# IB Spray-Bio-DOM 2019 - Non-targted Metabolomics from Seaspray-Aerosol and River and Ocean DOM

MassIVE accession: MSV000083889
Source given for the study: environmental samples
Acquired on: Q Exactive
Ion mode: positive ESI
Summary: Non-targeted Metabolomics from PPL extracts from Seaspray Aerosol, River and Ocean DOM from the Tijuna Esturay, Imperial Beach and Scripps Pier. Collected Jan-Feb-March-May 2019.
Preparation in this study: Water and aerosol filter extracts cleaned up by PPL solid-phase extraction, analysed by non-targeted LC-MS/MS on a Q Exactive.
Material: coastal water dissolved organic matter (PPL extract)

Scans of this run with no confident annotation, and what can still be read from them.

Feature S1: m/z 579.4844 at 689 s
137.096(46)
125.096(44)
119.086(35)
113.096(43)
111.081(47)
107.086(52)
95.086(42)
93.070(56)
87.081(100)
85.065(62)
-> Formula candidates: C32H67O8+, score 0.58. Top candidate: [M+H]+ of C32H66O8. Assuming C32H67O8+: assigned ions: 137.096 C9H13O+, 125.096 C8H13O+, 119.086 C9H11+, 113.096 C7H13O+, 111.081 C7H11O+, 107.086 C8H11+, 95.086 C7H11+, 93.070 C7H9+, 87.081 C5H11O+, 85.065 C5H9O+. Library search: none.

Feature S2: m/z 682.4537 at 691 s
459.312(26) <C28H43O5+>
419.280(61) <C25H39O5+>
277.180(100) <C17H25O3+>
265.180(42) <C16H25O3+>
165.091(27) <C10H13O2+>
139.076(43) <C8H11O2+>
125.060(14) <C7H9O2+>
111.081(15) <C7H11O+>
95.086(11) <C7H11+>
93.070(11) <C7H9+>
-> Best ion formula, uncertain: C37H64NO10+. Confidence 0.60.

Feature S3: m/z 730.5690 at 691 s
299.295(5) <C19H39O2+>
177.113(18) <C8H17O4+>
133.086(53) <C6H13O3+>
117.091(9) <C6H13O2+>
97.101(9) <C7H13+>
95.086(5) <C7H11+>
89.060(100) <C4H9O2+>
87.044(11) <C4H7O2+>
85.101(16) <C6H13+>
83.086(6) <C6H11+>
-> [M+NH4]+ of C37H76O12; a weak lead is CCCCCCCCCCCCCCCOCCOCCOCCOCCOCCOCCOCCOCCOCCOCCOCCO or something close to it. Class: Organooxygen compounds. Confidence 0.51.
Chance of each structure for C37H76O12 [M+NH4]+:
CCCCCCCCCCCCCCCOCCOCCOCCOCCOCCOCCOCCOCCOCCOCCOCCO, p=0.41
other, p=0.59

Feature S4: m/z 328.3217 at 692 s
328.322(100) <C20H42NO2+ (precursor)>
311.295(55) <C20H39O2+ (NH3 lost)>
310.312(27)
133.087(12)
117.055(25)
109.101(11) <C8H13+>
95.086(20) <C7H11+>
89.060(23)
85.101(12) <C6H13+>
81.070(13) <C6H9+>
-> [M+H]+ of C20H41NO2; a weak lead is N-(3-hydroxypropyl)heptadecanamide, CCCCCCCCCCCCCCCCC(=O)NCCCO or something close to it. Confidence 0.51.
Chance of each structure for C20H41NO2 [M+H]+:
NAE 18:0, CCCCCCCCCCCCCCCCCC(=O)NCCO, p=0.30
N-(3-hydroxypropyl)heptadecanamide, CCCCCCCCCCCCCCCCC(=O)NCCCO, p=0.03
other, p=0.67

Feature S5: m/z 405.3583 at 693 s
195.123(56) <C8H19O5+>
177.113(10)
151.097(13) <C6H15O4+>
133.086(53)
109.101(6) <C8H13+>
107.070(9) <C4H11O3+>
95.086(6) <C7H11+>
89.060(100)
85.101(15) <C6H13+>
81.070(5) <C6H9+>
-> [M+H]+ of C23H48O5; a weak lead is 2-[2-[2-(2-pentadecoxyethoxy)ethoxy]ethoxy]ethanol, CCCCCCCCCCCCCCCOCCOCCOCCOCCO or something close to it. Confidence 0.68.
Chance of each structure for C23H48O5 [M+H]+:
2-[2-[2-(2-pentadecoxyethoxy)ethoxy]ethoxy]ethanol, CCCCCCCCCCCCCCCOCCOCCOCCOCCO, p=0.68
other, p=0.32

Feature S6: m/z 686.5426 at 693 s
177.112(22) <C8H17O4+>
133.086(61) <C6H13O3+>
125.096(11) <C8H13O+>
117.091(11) <C6H13O2+>
107.086(10) <C8H11+>
97.101(11) <C7H13+>
95.086(13) <C7H11+>
89.060(100) <C4H9O2+>
85.101(18) <C6H13+>
81.070(13) <C6H9+>
-> C35H76NO11+; most likely C35H72O11 as [M+NH4]+. No structure assigned. This scan alone may not settle the call. Confidence 0.83.
Chance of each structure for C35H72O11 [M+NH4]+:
CCCCCCCCCCCCCCCOCCOCCOCCOCCOCCOCCOCCOCCOCCOCCO, p=0.27
CCCCCCCCCCCCCC(C)OCCOCCOCCOCCOCCOCCOCCOCCOCCOCCO (in silico), p=0.03
other, p=0.70

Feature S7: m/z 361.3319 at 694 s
151.097(59) <C6H15O4+>
135.117(3)
133.086(14)
109.101(5) <C8H13+>
107.086(3)
107.070(6) <C4H11O3+>
95.086(5) <C7H11+>
89.060(100)
85.101(17) <C6H13+>
81.070(4)
-> Likely 2-[2-(2-pentadecoxyethoxy)ethoxy]ethanol, CCCCCCCCCCCCCCCOCCOCCOCCO or a close isomer (C21H44O4, [M+H]+). Class: Organooxygen compounds. Confidence 0.72.
Chance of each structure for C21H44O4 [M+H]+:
2-[2-(2-pentadecoxyethoxy)ethoxy]ethanol, CCCCCCCCCCCCCCCOCCOCCOCCO, p=0.72
other, p=0.28

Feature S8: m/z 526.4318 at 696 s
327.202(28) <C14H31O8+>
177.112(19)
133.086(79)
129.055(11) <C6H9O3+>
109.101(21) <C8H13+>
107.086(12) <C8H11+>
95.086(15) <C7H11+>
89.060(100)
85.101(13) <C6H13+>
81.070(13) <C6H9+>
-> C27H60NO8+; most likely C27H56O8 as [M+NH4]+. No structure assigned. This scan alone may not settle the call. Confidence 0.92.
Chance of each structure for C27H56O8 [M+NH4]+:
CCCCCCCCCCCCCOCCOCCOCCOCCOCCOCCOCCO, p=0.17
CCCCCCCCCCCC(C)OCCOCCOCCOCCOCCOCCOCCO (in silico), p=0.09
other, p=0.74

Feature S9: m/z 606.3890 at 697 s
526.433(14)
509.406(31) <C27H57O8+ (H3NO3S lost)>
327.202(43) <C14H31O8+>
177.113(21) <C8H17O4+>
133.086(72) <C6H13O3+>
109.101(9) <C8H13+>
95.086(7) <C7H11+>
89.060(100) <C4H9O2+>
85.101(10) <C6H13+>
81.070(8) <C6H9+>
-> C27H60NO11S+; most likely C27H56O11S as [M+NH4]+. No structure assigned. Confidence 0.88.
Chance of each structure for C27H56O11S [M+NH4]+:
CCCCCCCCCCCCCOCCOCCOCCOCCOCCOCCOCCOS(=O)(=O)O, p=0.47
other, p=0.53

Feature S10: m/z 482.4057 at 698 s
465.380(13) <C25H53O7+ (NH3 lost)>
283.176(36) <C12H27O7+>
177.113(20)
133.086(62)
121.101(10) <C9H13+>
109.102(13) <C8H13+>
95.086(15) <C7H11+>
89.060(100)
85.101(11) <C6H13+>
81.070(13) <C6H9+>
-> C25H56NO7+; most likely C25H52O7 as [M+NH4]+. No structure assigned. Confidence 0.80.
Chance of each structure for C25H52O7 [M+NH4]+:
CCCCCCCCCCCCCOCCOCCOCCOCCOCCOCCO, p=0.13
CCCCCCCCCCCC(C)OCCOCCOCCOCCOCCOCCO (in silico), p=0.07
other, p=0.80

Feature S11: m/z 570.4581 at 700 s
552.536(15)
371.228(14) <C16H35O9+>
177.113(21) <C8H17O4+>
133.086(73) <C6H13O3+>
109.101(14) <C8H13+>
107.086(10) <C8H11+>
95.086(12) <C7H11+>
89.060(100) <C4H9O2+>
85.101(14) <C6H13+>
81.070(15) <C6H9+>
-> Best ion formula, uncertain: C29H64NO9+. Confidence 0.58.

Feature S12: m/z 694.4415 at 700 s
614.484(18)
597.459(16) <C31H65O10+ (H3NO3S lost)>
415.254(19) <C18H39O10+>
177.113(23) <C8H17O4+>
133.086(73) <C6H13O3+>
107.086(6) <C8H11+>
95.086(7) <C7H11+>
89.060(100) <C4H9O2+>
87.044(7) <C4H7O2+>
85.101(12) <C6H13+>
-> C31H68NO13S+; most likely C31H64O13S as [M+NH4]+. No structure assigned. Confidence 0.75.
Chance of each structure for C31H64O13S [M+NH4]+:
CCCCCCCCCCCCCOCCOCCOCCOCCOCCOCCOCCOCCOCCOS(=O)(=O)O, p=0.35
other, p=0.65

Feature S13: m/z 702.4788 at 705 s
617.409(31)
461.327(81)
443.317(25)
279.197(27) <C17H27O3+>
167.107(24) <C10H15O2+>
149.096(58) <C10H13O+>
125.096(100) <C8H13O+>
123.081(22) <C8H11O+>
109.101(21) <C8H13+>
107.086(47) <C8H11+>
-> [M+NH4]+ of C37H64O11; a weak lead is CCC1(C2OC(C3OC(O)(CO)C(C)CC3C)CC2C)CCC(C2(C)CCC3(CC(OC)C(C)C(C(C)C(OC)C(C)C(=O)O)O3)O2)O1 or something close to it. Class: Fatty Acyls. Confidence 0.52.

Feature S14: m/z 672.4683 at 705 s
587.396(23) <C35H55O7+ (CH11NO3 lost)>
573.380(66) <C34H53O7+ (C2H13NO3 lost)>
555.369(24) <C34H51O6+>
401.269(27)
277.181(27) <C17H25O3+>
155.107(32) <C9H15O2+>
137.096(100) <C9H13O+>
123.081(48) <C8H11O+>
121.065(37) <C8H9O+>
95.086(28) <C7H11+>
-> [M+NH4]+ of C36H62O10; a weak lead is 26-Deoxymonensin A, CCC1(C2OC(C3OC(C)(O)C(C)CC3C)CC2C)CCC(C2(C)CCC3(CC(O)C(C)C(C(C)C(OC)C(C)C(=O)O)O3)O2)O1 or something close to it. Confidence 0.52.

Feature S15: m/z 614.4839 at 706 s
415.254(11) <C18H39O10+>
177.113(17) <C8H17O4+>
149.133(9) <C11H17+>
133.086(67) <C6H13O3+>
121.101(10) <C9H13+>
109.101(11) <C8H13+>
95.086(15) <C7H11+>
89.060(100) <C4H9O2+>
85.101(12) <C6H13+>
81.070(14) <C6H9+>
-> Best ion formula, uncertain: C31H68NO10+. Confidence 0.64.
Chance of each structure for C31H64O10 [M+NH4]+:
CCCCCCCCCCCCCOCCOCCOCCOCCOCCOCCOCCOCCOCCO, p=0.18
other, p=0.82

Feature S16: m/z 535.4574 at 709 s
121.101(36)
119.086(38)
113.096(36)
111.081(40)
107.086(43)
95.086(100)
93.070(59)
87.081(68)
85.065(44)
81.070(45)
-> Formula candidates: C30H63O7+, score 0.77. Top candidate: [M+H]+ of C30H62O7. Assuming C30H63O7+: fragments: 121.101 C9H13+, 119.086 C9H11+, 113.096 C7H13O+, 111.081 C7H11O+, 107.086 C8H11+, 95.086 C7H11+, 93.070 C7H9+, 87.081 C5H11O+, 85.065 C5H9O+, 81.070 C6H9+. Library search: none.

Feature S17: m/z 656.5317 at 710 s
313.312(5)
177.113(18)
133.086(55)
117.091(8) <C6H13O2+>
97.101(8) <C7H13+>
89.060(100)
87.044(8) <C4H7O2+>
85.101(15) <C6H13+>
83.086(7) <C6H11+>
81.070(5) <C6H9+>
-> [M+NH4]+ of C34H70O10; a weak lead is CCCCCCCCCCCCCCCCOCCOCCOCCOCCOCCOCCOCCOCCOCCO or something close to it. Class: Organooxygen compounds. Confidence 0.65.
Chance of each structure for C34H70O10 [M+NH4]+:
CCCCCCCCCCCCCCCCOCCOCCOCCOCCOCCOCCOCCOCCOCCO, p=0.65
other, p=0.35

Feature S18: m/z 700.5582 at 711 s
620.440(19)
277.180(16) <C17H25O3+>
135.117(15) <C10H15+>
133.086(53) <C6H13O3+>
119.086(15) <C9H11+>
107.086(16) <C8H11+>
95.086(20) <C7H11+>
89.060(100) <C4H9O2+>
85.101(21) <C6H13+>
81.070(17) <C6H9+>
-> C36H78NO11+; most likely C36H74O11 as [M+NH4]+. No structure assigned. Confidence 0.79.
Chance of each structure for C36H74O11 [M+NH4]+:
CCCCCCCCCCCCCCCCOCCOCCOCCOCCOCCOCCOCCOCCOCCOCCO, p=0.47
other, p=0.53

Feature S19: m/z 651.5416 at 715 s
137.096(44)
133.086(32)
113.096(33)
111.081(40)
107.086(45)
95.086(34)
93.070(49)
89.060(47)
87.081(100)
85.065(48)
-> By mass alone: 137.096 C9H13O+, 133.086 C6H13O3+, 113.096 C7H13O+, 111.081 C7H11O+, 107.086 C8H11+, 95.086 C7H11+, 93.070 C7H9+, 89.060 C4H9O2+, 87.081 C5H11O+, 85.065 C5H9O+. Possible markers: 133.086 (polyethylene glycol unit), 89.060 (polyethylene glycol unit). Formula candidates: C36H75O9+, score 0.45. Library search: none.

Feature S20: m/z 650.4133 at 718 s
570.458(18)
553.431(33) <C29H61O9+ (H3NO3S lost)>
371.229(27) <C16H35O9+>
177.113(21) <C8H17O4+>
133.086(67) <C6H13O3+>
107.085(7) <C8H11+>
95.086(9) <C7H11+>
89.060(100) <C4H9O2+>
85.101(12) <C6H13+>
81.070(8) <C6H9+>
-> [M+NH4]+ of C29H60O12S; a weak lead is CCCCCCCCCCCCCOCCOCCOCCOCCOCCOCCOCCOCCOS(=O)(=O)O or something close to it. Class: Organic sulfuric acids and derivatives. Confidence 0.51.
Chance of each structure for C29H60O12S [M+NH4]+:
CCCCCCCCCCCCCOCCOCCOCCOCCOCCOCCOCCOCCOS(=O)(=O)O, p=0.40
other, p=0.60

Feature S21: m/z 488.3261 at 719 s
391.343(100) <C22H47O5+ (H3NO3S lost)>
195.123(74) <C8H19O5+>
147.117(24) <C11H15+>
135.117(24) <C10H15+>
133.086(48) <C6H13O3+>
109.101(33) <C8H13+>
107.086(28) <C8H11+>
95.086(30) <C7H11+>
89.060(85) <C4H9O2+>
81.070(23) <C6H9+>
-> [M+NH4]+ of C22H46O8S; a weak lead is CCCCCCCCCCCCCCOCCOCCOCCOCCOS(=O)(=O)O or something close to it. Confidence 0.59.
Chance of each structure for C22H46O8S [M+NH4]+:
CCCCCCCCCCCCCCOCCOCCOCCOCCOS(=O)(=O)O, p=0.59
other, p=0.41

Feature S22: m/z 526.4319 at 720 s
327.202(24) <C14H31O8+>
133.101(16) <C10H13+>
133.086(75)
121.101(18) <C9H13+>
109.101(26) <C8H13+>
107.086(21) <C8H11+>
95.086(25) <C7H11+>
89.060(100)
85.101(15) <C6H13+>
81.070(28) <C6H9+>
-> C27H60NO8+; most likely C27H56O8 as [M+NH4]+. No structure assigned. Class: Organooxygen compounds. This scan alone may not settle the call. Confidence 0.91.
Chance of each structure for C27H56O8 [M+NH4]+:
CCCCCCCCCCCCCOCCOCCOCCOCCOCCOCCOCCO, p=0.17
CCCCCCCCCCCC(C)OCCOCCOCCOCCOCCOCCOCCO (in silico), p=0.09
other, p=0.74

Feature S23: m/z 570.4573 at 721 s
552.535(100)
534.525(26)
284.295(37) <C18H38NO+>
266.285(32) <C18H36N+>
133.086(52) <C6H13O3+>
109.101(21) <C8H13+>
107.086(17) <C8H11+>
95.086(33) <C7H11+>
89.060(83) <C4H9O2+>
81.070(25) <C6H9+>
-> Composition C29H64NO9+; not identified further. Class: Organooxygen compounds. Confidence 0.97.

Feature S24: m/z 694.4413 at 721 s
614.487(20)
597.457(24) <C31H65O10+ (H3NO3S lost)>
415.257(13)
177.113(20) <C8H17O4+>
133.086(63) <C6H13O3+>
117.091(10) <C6H13O2+>
107.086(11) <C8H11+>
89.060(100) <C4H9O2+>
87.044(8) <C4H7O2+>
85.101(14) <C6H13+>
-> C31H68NO13S+; most likely C31H64O13S as [M+NH4]+. No structure assigned. Confidence 0.75.
Chance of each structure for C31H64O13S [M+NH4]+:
CCCCCCCCCCCCCOCCOCCOCCOCCOCCOCCOCCOCCOCCOS(=O)(=O)O, p=0.35
other, p=0.65

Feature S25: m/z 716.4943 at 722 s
575.504(63) <C37H67O4+>
461.327(70)
279.196(58) <C17H27O3+>
167.107(41) <C10H15O2+>
149.096(56) <C10H13O+>
125.096(100) <C8H13O+>
121.101(39) <C9H13+>
107.086(79) <C8H11+>
97.101(46) <C7H13+>
95.086(48) <C7H11+>
-> [M+NH4]+ of C38H66O11; a weak lead is CCC1(C2OC(C3OC(CO)(OC)C(C)CC3C)CC2C)CCC(C2(C)CCC3(CC(O)C(C)C(C(C)C(OC)C(C)C(=O)OC)O3)O2)O1 or something close to it. Confidence 0.52.
Chance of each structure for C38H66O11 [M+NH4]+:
CCC1(C2OC(C3OC(CO)(OC)C(C)CC3C)CC2C)CCC(C2(C)CCC3(CC(O)C(C)C(C(C)C(OC)C(C)C(=O)OC)O3)O2)O1, p=0.11
CCOC(=O)C(C)C(OC)C(C)C1OC2(CCC(C)(C3CCC(CC)(C4OC(C5OC(O)(CO)C(C)CC5C)CC4C)O3)O2)CC(O)C1C (in silico), p=0.03
other, p=0.86

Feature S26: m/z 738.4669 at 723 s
658.510(19)
641.485(17) <C33H69O11+ (H3NO3S lost)>
177.113(23) <C8H17O4+>
133.102(9) <C10H13+>
133.086(69) <C6H13O3+>
95.086(11) <C7H11+>
89.060(100) <C4H9O2+>
87.044(13) <C4H7O2+>
85.101(15) <C6H13+>
81.070(11) <C6H9+>
-> C33H72NO14S+; most likely C33H68O14S as [M+NH4]+. No structure assigned. Confidence 0.74.
Chance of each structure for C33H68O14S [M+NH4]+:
CCCCCCCCCCCCCOCCOCCOCCOCCOCCOCCOCCOCCOCCOCCOS(=O)(=O)O, p=0.34
other, p=0.66

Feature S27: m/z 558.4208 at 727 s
175.134(42) <C9H19O3+>
135.117(12) <C10H15+>
121.102(14) <C9H13+>
119.086(13) <C9H11+>
117.091(100) <C6H13O2+>
115.076(16) <C6H11O2+>
109.102(13) <C8H13+>
107.086(13) <C8H11+>
95.086(21) <C7H11+>
81.070(19) <C6H9+>
-> Likely PPG (9), CC(O)COC(C)COC(C)COC(C)COC(C)COC(C)COC(C)COC(C)COC(C)CO (C27H56O10, [M+NH4]+). Confidence 0.77.
Chance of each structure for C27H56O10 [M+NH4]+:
PPG (9), CC(O)COC(C)COC(C)COC(C)COC(C)COC(C)COC(C)COC(C)COC(C)CO, p=0.77
other, p=0.23

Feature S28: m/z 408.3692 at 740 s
391.343(8) <C22H47O5+ (NH3 lost)>
367.301(7)
195.123(100) <C8H19O5+>
177.112(13)
151.097(11) <C6H15O4+>
133.086(54)
107.071(12) <C4H11O3+>
95.086(6) <C7H11+>
89.060(96)
85.101(22) <C6H13+>
-> [M+NH4]+ of C22H46O5; a weak lead is 2-[2-[2-(2-tetradecoxyethoxy)ethoxy]ethoxy]ethanol, CCCCCCCCCCCCCCOCCOCCOCCOCCO or something close to it. Class: Organooxygen compounds. Confidence 0.51.
Chance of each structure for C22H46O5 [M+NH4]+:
2-[2-[2-(2-tetradecoxyethoxy)ethoxy]ethoxy]ethanol, CCCCCCCCCCCCCCOCCOCCOCCOCCO, p=0.39
other, p=0.61

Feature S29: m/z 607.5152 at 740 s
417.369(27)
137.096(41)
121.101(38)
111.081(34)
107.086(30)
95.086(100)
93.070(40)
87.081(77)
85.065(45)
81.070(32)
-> Formula candidates: C34H71O8+, score 0.60. Top candidate: [M+H]+ of C34H70O8. Assuming C34H71O8+: fragments: 137.096 C9H13O+, 121.101 C9H13+, 111.081 C7H11O+, 107.086 C8H11+, 95.086 C7H11+, 93.070 C7H9+, 87.081 C5H11O+, 85.065 C5H9O+, 81.070 C6H9+. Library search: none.

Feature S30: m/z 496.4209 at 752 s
479.395(7) <C26H55O7+ (NH3 lost)>
283.176(34) <C12H27O7+>
227.128(39) <C12H19O4+>
177.112(16)
165.091(12) <C10H13O2+>
133.086(59)
121.065(14) <C8H9O+>
89.060(100)
85.101(15) <C6H13+>
81.070(5) <C6H9+>
-> [M+NH4]+ of C26H54O7; a weak lead is 3,6,9,12,15,18-Hexaoxadotriacontan-1-ol, CCCCCCCCCCCCCCOCCOCCOCCOCCOCCOCCO or something close to it. Class: Organooxygen compounds. Confidence 0.51.
Chance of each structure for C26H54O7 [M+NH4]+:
3,6,9,12,15,18-Hexaoxadotriacontan-1-ol, CCCCCCCCCCCCCCOCCOCCOCCOCCOCCOCCO, p=0.34
other, p=0.66

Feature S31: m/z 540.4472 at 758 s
397.296(8)
327.201(25) <C14H31O8+>
271.154(44) <C14H23O5+>
177.112(20)
165.091(15) <C10H13O2+>
133.086(69)
121.065(23) <C8H9O+>
93.070(6) <C7H9+>
89.060(100)
85.101(22) <C6H13+>
-> [M+NH4]+ of C28H58O8; a weak lead is CCCCCCCCCCCCCCOCCOCCOCCOCCOCCOCCOCCO or something close to it. Class: Organooxygen compounds. Confidence 0.51.
Chance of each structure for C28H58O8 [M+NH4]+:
CCCCCCCCCCCCCCOCCOCCOCCOCCOCCOCCOCCO, p=0.41
other, p=0.59

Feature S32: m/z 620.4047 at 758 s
540.446(14)
523.421(32) <C28H59O8+ (H3NO3S lost)>
327.203(38) <C14H31O8+>
239.150(6) <C10H23O6+>
197.226(6) <C14H29+>
177.113(24) <C8H17O4+>
133.086(74) <C6H13O3+>
89.060(100) <C4H9O2+>
85.101(13) <C6H13+>
81.070(5) <C6H9+>
-> Likely CCCCCCCCCCCCCCOCCOCCOCCOCCOCCOCCOCCOS(=O)(=O)O or a close isomer (C28H58O11S, [M+NH4]+). Class: Organic sulfuric acids and derivatives. Confidence 0.71.
Chance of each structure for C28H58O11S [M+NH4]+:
CCCCCCCCCCCCCCOCCOCCOCCOCCOCCOCCOCCOS(=O)(=O)O, p=0.71
other, p=0.29

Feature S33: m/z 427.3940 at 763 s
427.399(35) <C30H51O+ (precursor)>
409.385(100)
231.212(25) <C17H27+>
217.195(25) <C16H25+>
191.180(86) <C14H23+>
123.117(32) <C9H15+>
109.101(31) <C8H13+>
95.086(33) <C7H11+>
83.086(28) <C6H11+>
81.070(22) <C6H9+>
-> C30H51O+; most likely C30H50O as [M+H]+. No structure assigned. Confidence 0.97.

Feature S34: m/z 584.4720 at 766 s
371.229(14) <C16H35O9+>
315.182(5)
197.227(5) <C14H29+>
177.113(20) <C8H17O4+>
133.086(72) <C6H13O3+>
95.086(6) <C7H11+>
93.070(6) <C7H9+>
89.060(100) <C4H9O2+>
85.101(13) <C6H13+>
81.070(5) <C6H9+>
-> [M+NH4]+ of C30H62O9; a weak lead is CCCCCCCCCCCCCCOCCOCCOCCOCCOCCOCCOCCOCCO or something close to it. Confidence 0.52.
Chance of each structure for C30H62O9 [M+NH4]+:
CCCCCCCCCCCCCCOCCOCCOCCOCCOCCOCCOCCOCCO, p=0.37
other, p=0.63
